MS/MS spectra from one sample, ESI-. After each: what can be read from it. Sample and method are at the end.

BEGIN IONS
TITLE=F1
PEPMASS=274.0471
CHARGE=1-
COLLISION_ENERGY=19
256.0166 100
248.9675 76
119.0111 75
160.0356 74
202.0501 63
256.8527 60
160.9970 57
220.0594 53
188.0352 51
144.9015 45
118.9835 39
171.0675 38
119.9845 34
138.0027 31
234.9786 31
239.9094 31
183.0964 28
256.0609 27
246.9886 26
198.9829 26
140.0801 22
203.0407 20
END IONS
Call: No annotation. Retention 1045 s.

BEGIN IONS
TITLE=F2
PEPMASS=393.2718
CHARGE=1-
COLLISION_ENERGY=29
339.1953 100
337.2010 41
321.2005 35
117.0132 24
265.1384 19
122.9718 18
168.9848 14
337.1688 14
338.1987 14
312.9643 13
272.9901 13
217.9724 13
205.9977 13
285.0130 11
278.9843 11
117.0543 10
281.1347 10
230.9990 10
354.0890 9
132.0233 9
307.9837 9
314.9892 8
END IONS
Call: Low-mass fragments fit 117.0543 C5H9O3-. Retention 1294 s.

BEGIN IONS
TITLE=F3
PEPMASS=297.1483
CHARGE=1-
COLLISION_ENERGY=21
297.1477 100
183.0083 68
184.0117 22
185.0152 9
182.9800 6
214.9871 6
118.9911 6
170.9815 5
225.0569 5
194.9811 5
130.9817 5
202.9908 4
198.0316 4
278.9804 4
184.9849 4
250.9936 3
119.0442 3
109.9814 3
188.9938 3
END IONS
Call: Best ion formula, uncertain: C19H21O3-. Retention 1259 s.

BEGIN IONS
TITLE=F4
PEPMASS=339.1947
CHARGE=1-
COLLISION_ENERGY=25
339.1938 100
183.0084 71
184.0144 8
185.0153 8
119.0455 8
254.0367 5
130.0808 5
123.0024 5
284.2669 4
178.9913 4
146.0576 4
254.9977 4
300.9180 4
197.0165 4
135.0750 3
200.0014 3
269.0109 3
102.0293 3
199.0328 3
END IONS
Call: Best ion formula, uncertain: C22H27O3-. Retention 1034 s.

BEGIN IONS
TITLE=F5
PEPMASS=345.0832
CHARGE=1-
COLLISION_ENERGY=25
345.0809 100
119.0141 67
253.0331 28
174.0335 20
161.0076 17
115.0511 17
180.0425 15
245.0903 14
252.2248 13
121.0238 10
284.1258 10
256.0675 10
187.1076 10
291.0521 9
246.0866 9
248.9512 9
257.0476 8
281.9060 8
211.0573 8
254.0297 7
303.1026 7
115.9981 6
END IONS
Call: Precursor loses 3 H2O to 291.0521. Candidate ion formulas, none certain: C13H18N2O7P-, score 0.29; C14H18ClN2O6-, score 0.18. Retention 786 s.

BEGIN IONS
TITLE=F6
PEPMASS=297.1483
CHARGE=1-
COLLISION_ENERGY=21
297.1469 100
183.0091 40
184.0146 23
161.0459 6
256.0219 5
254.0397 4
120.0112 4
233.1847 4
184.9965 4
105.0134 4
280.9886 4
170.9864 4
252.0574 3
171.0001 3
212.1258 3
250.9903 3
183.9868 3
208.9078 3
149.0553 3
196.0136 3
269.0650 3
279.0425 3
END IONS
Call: The ion is C19H21O3-. This scan alone may not settle the call. Retention 1359 s.

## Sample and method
Source: Homo sapiens
MS platform: Agilent 6550 QTOF
Study design: Case-control metabolomics of follicular fluid from women undergoing IVF, comparing women with unexplained infertility to controls whose male partners had abnormal semen parameters. Samples were analysed by HILIC and reversed-phase LC-MS/MS in positive and negative modes.
Clinical group: unexplained infertility
Method: HILIC negative mode
Material: follicular fluid
Sample: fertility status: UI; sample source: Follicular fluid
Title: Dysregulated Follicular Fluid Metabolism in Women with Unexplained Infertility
